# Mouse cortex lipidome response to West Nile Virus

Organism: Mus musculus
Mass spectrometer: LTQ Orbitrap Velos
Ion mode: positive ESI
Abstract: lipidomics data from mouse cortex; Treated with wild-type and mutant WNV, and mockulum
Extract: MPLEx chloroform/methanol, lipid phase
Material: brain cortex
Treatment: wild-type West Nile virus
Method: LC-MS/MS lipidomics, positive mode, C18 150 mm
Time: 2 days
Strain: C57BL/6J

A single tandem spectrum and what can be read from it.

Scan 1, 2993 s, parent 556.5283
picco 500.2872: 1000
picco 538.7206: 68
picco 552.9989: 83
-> Tentative composition C34H70NO4+. Some main peaks are unassigned, so the spectrum may be mixed.
